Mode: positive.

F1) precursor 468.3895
abundant, > 40 %: m/z 133.0859 89.0598
less abundant, 10–40 %: m/z 451.3633 [C24H51O7+] 283.1751 [C12H27O7+] 177.1122 85.1013 [C6H13+]
low abundance, ≤ 10 %: m/z 301.2738 257.2477 [C16H33O2+] 239.1491 195.1229 130.0863 117.0910 111.1169 107.0703 99.1168 97.1012 [C7H13+] 87.0440
Identity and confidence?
Likely formula C24H50O7 ([M+NH4]+, ion C24H54NO7+). Likely class: Organooxygen compounds. tR 10.9 min.
Ranked candidates for C24H50O7 [M+NH4]+: Hexaethylene glycol monododecyl ether, CCCCCCCCCCCCOCCOCCOCCOCCOCCOCCO (0.38) | CCCCCCCCCCC(C)OCCOCCOCCOCCOCCOCCO (in silico) (0.05) | none of these (0.57)

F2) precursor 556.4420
abundant, > 40 %: m/z 133.0860 [C6H13O3+] 89.0598 [C4H9O2+]
less abundant, 10–40 %: m/z 177.1122 [C8H17O4+] 85.1013 [C6H13+]
low abundance, ≤ 10 %: m/z 539.4152 [C28H59O9+] 371.2273 [C16H35O9+] 301.2737 257.2479 [C16H33O2+] 221.1384 130.0863 117.0910 [C6H13O2+] 111.1169 107.0703 99.1168 97.1013 87.0441 [C4H7O2+] 83.0857
Which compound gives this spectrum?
Tentatively Octaethylene glycol monododecyl ether, CCCCCCCCCCCCOCCOCCOCCOCCOCCOCCOCCOCCO or a related isomer (C28H58O9, [M+NH4]+). Likely class: Organooxygen compounds. tR 10.9 min.
Ranked candidates for C28H58O9 [M+NH4]+: Octaethylene glycol monododecyl ether, CCCCCCCCCCCCOCCOCCOCCOCCOCCOCCOCCOCCO (0.58) | none of these (0.42)

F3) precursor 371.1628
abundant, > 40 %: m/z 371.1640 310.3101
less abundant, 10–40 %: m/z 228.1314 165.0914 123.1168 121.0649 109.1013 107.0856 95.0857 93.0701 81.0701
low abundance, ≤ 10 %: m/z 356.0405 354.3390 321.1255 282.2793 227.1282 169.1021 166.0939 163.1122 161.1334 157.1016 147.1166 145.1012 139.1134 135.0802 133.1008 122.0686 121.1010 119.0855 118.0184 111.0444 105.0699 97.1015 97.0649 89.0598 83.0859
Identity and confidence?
Likely siloxane background ion. A better scan would help confirm this. tR 10.8 min.

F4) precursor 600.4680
abundant, > 40 %: m/z 133.0859 [C6H13O3+] 89.0598 [C4H9O2+]
less abundant, 10–40 %: m/z 177.1122 [C8H17O4+] 85.1013 [C6H13+]
low abundance, ≤ 10 %: m/z 600.4707 [precursor] 583.4420 [C30H63O10+] 415.2545 301.2740 [C18H37O3+] 257.2477 [C16H33O2+] 221.1383 169.1952 131.0703 130.0863 117.0910 [C6H13O2+] 111.1169 107.0704 99.1168 97.1012 [C7H13+] 87.0442 [C4H7O2+]
Which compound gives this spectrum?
Tentatively CCCCCCCCCCOCC(C)OCC(C)OCCOCCOCCOCCOCCOCCOCCO or a related isomer (C30H62O10, [M+NH4]+). Likely class: Organooxygen compounds. tR 10.9 min.
Ranked candidates for C30H62O10 [M+NH4]+: CCCCCCCCCCOCC(C)OCC(C)OCCOCCOCCOCCOCCOCCOCCO (0.50) | Polidocanol, CCCCCCCCCCCCOCCOCCOCCOCCOCCOCCOCCOCCOCCO (0.03) | none of these (0.47)

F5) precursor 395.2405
abundant, > 40 %: m/z 395.2384 [precursor]
less abundant, 10–40 %: m/z 85.0648 [C5H9O+]
low abundance, ≤ 10 %: m/z 377.2100 345.2434 261.1482 201.1254 [C12H18NaO+] 197.1325 [C15H17+] 187.1118 [C13H15O+] 181.1009 [C14H13+] 169.1002 163.1113 [C11H15O+] 159.1162 [C12H15+] 153.0912 [C9H13O2+] 135.0803 [C9H11O+] 133.1007 [C10H13+] 125.0962 [C8H13O+] 123.1165 [C9H15+] 123.0804 [C8H11O+] 121.1013 [C9H13+] 121.0645 [C8H9O+] 119.0853 [C9H11+] 114.0997 113.0959 [C7H13O+] 109.1011 [C8H13+] 109.0642 [C7H9O+] 107.0854 [C8H11+] 105.0696 [C8H9+] 99.0801 [C6H11O+] 95.0853 [C7H11+] 93.0699 [C7H9+] 89.0595 [C4H9O2+] 86.0681 83.0858 [C6H11+] 81.0700 [C6H9+]
Which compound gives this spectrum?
Likely formula C20H36O6 ([M+Na]+, ion C20H36NaO6+). A better scan would help confirm this. tR 10.8 min.

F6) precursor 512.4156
abundant, > 40 %: m/z 133.0859 [C6H13O3+] 89.0598 [C4H9O2+]
less abundant, 10–40 %: m/z 495.3893 [C26H55O8+] 177.1122 [C8H17O4+] 85.1013 [C6H13+]
low abundance, ≤ 10 %: m/z 327.2015 [C14H31O8+] 301.2740 283.2625 283.1751 257.2476 [C16H33O2+] 256.2636 239.1489 221.1379 213.2211 130.0863 117.0910 [C6H13O2+] 111.1169 107.0703 99.1167 97.1012 [C7H13+] 87.0441
Best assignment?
[M+NH4]+ of C26H54O8; probably Dodecylheptaglycol, CCCCCCCCCCCCOCCOCCOCCOCCOCCOCCOCCO or a near isomer. Likely class: Organooxygen compounds. tR 10.9 min.
Ranked candidates for C26H54O8 [M+NH4]+: Dodecylheptaglycol, CCCCCCCCCCCCOCCOCCOCCOCCOCCOCCOCCO (0.70) | none of these (0.30)

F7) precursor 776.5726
abundant, > 40 %: m/z 133.0859 [C6H13O3+] 89.0598 [C4H9O2+]
less abundant, 10–40 %: m/z 177.1123 [C8H17O4+] 87.0442 [C4H7O2+] 85.1012 [C6H13+]
low abundance, ≤ 10 %: m/z 747.2377 460.5074 249.0954 188.9133 117.0913 [C6H13O2+] 107.0702 [C4H11O3+]
Annotation?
Best ion formula, uncertain: C38H82NO14+. Likely class: Organooxygen compounds. tR 10.8 min.
Ranked candidates for C38H78O14 [M+NH4]+: CCCCCCCCCCCCOCCOCCOCCOCCOCCOCCOCCOCCOCCOCCOCCOCCOCCO (0.42) | none of these (0.58)

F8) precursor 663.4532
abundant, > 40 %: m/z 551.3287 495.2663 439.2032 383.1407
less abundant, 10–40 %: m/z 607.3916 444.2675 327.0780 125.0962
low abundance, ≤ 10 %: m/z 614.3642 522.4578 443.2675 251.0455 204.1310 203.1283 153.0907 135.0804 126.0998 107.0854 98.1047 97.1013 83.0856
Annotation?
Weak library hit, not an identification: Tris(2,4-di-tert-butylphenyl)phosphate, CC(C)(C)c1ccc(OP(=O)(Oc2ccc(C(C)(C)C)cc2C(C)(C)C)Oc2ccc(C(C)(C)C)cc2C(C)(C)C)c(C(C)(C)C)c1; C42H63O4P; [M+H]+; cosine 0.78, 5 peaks. Ranked ion formulas (unconfirmed): C42H64O4P+ (score 0.53, explains 85%). Top candidate: [M+H]+ of C42H63O4P. If C42H64O4P+: fragment formulas: 607.3916 C38H56O4P+, 551.3287 C34H48O4P+, 495.2663 C30H40O4P+, 439.2032 C26H32O4P+, 383.1407 C22H24O4P+, 327.0780 C18H16O4P+, 135.0804 C9H11O+, 125.0962 C8H13O+, 97.1013 C7H13+. Precursor loses C4H8 to 607.3916. tR 10.9 min.

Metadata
Source given for the study: environmental samples
MS platform: Q Exactive
Preparation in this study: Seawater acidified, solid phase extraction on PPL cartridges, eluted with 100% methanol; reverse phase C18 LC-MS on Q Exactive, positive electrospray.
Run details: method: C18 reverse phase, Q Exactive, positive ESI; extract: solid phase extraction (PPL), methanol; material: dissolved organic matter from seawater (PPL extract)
Title: Lab ETNP 2017 and 2018
